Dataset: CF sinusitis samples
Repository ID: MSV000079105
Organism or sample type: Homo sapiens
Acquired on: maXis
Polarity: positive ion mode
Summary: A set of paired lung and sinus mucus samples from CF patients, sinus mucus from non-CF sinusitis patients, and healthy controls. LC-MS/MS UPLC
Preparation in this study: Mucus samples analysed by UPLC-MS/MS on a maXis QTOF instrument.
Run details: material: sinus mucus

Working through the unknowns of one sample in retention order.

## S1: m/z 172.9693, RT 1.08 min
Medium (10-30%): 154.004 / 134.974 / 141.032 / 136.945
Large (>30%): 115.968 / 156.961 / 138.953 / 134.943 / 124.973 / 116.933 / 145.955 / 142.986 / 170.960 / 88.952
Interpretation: Reads as inorganic or metal-containing ion.

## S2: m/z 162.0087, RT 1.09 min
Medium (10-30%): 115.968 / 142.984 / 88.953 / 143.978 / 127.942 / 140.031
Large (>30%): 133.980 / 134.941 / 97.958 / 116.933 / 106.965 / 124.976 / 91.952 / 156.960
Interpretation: Reads as inorganic or metal-containing ion.

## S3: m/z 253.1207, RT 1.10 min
Small (<10%): 234.946 / 103.057 / 200.929 / 140.916 / 177.916 / 218.939 / 202.895 / 204.912 / 167.089
Medium (10-30%): 198.927 / 121.084 / 216.930 / 236.947
Large (>30%): 120.082 [C8H10N+]
Interpretation: Best ion formula, uncertain: C12H17N2O4+. Class: Carboxylic acids and derivatives.

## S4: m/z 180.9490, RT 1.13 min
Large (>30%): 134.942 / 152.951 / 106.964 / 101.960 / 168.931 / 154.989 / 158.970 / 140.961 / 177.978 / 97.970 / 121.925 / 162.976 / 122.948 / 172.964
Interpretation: Reads as inorganic or metal-containing ion.

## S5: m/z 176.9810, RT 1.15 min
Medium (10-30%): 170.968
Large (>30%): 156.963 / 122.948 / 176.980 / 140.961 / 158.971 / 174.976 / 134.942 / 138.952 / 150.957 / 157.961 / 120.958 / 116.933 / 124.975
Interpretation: Reads as inorganic or metal-containing ion.

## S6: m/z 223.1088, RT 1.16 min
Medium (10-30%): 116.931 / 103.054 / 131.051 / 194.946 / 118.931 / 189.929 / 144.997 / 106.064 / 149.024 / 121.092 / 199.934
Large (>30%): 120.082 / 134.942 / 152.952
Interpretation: Best ion formula, uncertain: C11H15N2O3+. Much of the strong signal is not assigned to this ion.

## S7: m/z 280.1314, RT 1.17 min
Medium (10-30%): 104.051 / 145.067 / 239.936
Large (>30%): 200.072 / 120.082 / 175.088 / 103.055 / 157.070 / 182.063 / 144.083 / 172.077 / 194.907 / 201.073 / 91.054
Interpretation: Best ion formula, uncertain: C13H18N3O4+. Much of the strong signal is not assigned to this ion.

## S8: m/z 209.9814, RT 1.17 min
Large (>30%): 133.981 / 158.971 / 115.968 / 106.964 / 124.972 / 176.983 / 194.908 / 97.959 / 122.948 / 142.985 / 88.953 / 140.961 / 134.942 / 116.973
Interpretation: Reads as inorganic or metal-containing ion.

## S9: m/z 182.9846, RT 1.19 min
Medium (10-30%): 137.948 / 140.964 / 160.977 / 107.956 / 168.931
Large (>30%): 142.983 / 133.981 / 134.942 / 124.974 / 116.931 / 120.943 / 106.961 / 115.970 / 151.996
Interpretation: Reads as inorganic or metal-containing ion.

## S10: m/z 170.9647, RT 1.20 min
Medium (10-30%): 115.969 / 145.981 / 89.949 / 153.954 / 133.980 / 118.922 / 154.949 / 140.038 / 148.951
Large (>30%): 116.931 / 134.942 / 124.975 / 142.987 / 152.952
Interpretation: Reads as inorganic or metal-containing ion.

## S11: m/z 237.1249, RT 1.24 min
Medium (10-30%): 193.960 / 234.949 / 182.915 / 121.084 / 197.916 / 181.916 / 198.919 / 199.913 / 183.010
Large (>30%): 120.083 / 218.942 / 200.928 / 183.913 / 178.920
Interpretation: The ion is C12H17N2O3+. A better scan would help confirm this. Much of the strong signal is not assigned to this ion.

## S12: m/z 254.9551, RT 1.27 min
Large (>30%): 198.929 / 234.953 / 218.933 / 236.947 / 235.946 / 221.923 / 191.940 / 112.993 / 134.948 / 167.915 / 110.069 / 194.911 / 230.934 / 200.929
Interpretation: Reads as inorganic or metal-containing ion.

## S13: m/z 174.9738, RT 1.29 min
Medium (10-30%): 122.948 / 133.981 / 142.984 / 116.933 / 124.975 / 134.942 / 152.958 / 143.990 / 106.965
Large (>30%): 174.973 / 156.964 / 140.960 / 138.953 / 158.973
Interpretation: Reads as inorganic or metal-containing ion.

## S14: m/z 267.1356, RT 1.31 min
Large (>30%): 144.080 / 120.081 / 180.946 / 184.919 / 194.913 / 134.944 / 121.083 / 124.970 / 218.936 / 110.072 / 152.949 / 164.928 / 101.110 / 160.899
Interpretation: Best ion formula, uncertain: C13H19N2O4+. A better scan would help confirm this. Much of the strong signal is not assigned to this ion.

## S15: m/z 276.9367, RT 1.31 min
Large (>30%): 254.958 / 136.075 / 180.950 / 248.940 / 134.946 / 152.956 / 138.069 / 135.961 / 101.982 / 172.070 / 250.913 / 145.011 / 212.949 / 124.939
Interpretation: Reads as inorganic or metal-containing ion.

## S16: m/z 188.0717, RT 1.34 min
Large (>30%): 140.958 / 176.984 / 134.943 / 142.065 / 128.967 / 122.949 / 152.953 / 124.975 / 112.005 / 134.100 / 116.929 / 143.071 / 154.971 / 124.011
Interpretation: The ion is C11H10NO2+. A better scan would help confirm this. Much of the strong signal is not assigned to this ion.

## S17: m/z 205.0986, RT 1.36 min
Medium (10-30%): 132.081 [C9H10N+ loss of C2H3NO2] / 117.070 [C9H9+ loss of C2H4N2O2] / 194.913 / 127.055 [C10H7+ loss of CH6N2O2] / 146.969 / 91.059 / 125.956
Large (>30%): 118.066 [C8H8N+ loss of C3H5NO2] / 144.080 / 143.075 [C10H9N+•] / 115.056 [C9H7+ loss of C2H6N2O2] / 146.060 [C9H8NO+ loss of C2H5NO] / 142.066 [C10H8N+ loss of CH5NO2] / 130.066 [C9H8N+ loss of C2H5NO2]
Interpretation: [M+H]+ of C11H12N2O2; best candidate, uncertain: Tryptophan, NC(Cc1c[nH]c2ccccc12)C(=O)O. A better scan would help confirm this.
Ranked candidates for C11H12N2O2 [M+H]+: Tryptophan, NC(Cc1c[nH]c2ccccc12)C(=O)O 0.53; something else 0.47

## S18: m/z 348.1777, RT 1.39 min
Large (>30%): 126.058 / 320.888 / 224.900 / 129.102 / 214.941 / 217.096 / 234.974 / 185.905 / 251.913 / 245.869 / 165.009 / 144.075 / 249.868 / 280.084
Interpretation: Best ion formula, uncertain: C14H26N3O7+. A better scan would help confirm this. Much of the strong signal is not assigned to this ion.

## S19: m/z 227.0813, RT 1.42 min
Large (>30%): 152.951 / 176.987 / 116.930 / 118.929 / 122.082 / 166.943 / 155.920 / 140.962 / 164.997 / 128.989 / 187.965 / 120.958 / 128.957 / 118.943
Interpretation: The ion is C11H12N2NaO2+. Another ion of the same compound would help confirm this. Much of the strong signal is not assigned to this ion.

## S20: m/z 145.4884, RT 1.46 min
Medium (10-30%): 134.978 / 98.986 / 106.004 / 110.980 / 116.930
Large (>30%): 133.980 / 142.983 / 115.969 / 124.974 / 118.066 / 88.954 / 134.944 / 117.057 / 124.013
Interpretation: No formula scored well. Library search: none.

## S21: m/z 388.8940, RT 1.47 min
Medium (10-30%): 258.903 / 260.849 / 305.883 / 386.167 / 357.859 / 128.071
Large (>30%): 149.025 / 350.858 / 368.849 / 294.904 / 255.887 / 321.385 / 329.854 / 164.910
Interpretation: Reads as inorganic or metal-containing ion.

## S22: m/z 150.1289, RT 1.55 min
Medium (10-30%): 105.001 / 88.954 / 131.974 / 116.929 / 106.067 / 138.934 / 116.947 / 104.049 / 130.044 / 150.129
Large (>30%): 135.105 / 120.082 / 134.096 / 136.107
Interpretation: The ion is C10H16N+. Much of the strong signal is not assigned to this ion.

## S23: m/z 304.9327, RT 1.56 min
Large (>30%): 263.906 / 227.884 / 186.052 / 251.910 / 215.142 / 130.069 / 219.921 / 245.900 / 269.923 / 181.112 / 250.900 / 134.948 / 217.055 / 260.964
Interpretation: Reads as inorganic or metal-containing ion.

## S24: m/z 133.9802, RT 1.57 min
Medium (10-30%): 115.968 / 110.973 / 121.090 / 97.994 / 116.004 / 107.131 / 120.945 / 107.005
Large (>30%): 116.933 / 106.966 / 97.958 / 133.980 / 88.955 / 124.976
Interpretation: Reads as inorganic or metal-containing ion.

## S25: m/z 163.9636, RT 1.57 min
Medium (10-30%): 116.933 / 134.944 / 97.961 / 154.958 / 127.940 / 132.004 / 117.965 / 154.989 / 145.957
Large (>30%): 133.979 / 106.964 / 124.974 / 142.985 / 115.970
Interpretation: Reads as inorganic or metal-containing ion.

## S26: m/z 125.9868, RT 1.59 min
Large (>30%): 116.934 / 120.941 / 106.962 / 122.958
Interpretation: Reads as inorganic or metal-containing ion.

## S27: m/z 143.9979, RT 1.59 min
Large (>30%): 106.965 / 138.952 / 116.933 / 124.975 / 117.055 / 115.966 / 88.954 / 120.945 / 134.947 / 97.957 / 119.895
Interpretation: Reads as inorganic or metal-containing ion.

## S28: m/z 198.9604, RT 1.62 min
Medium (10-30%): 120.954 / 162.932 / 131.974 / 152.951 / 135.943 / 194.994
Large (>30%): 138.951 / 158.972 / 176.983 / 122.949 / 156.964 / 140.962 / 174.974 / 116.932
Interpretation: Reads as inorganic or metal-containing ion.

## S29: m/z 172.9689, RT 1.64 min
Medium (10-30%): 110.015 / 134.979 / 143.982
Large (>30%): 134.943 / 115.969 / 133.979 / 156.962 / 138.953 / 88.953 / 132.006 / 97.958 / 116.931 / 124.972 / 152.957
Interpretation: Reads as inorganic or metal-containing ion.
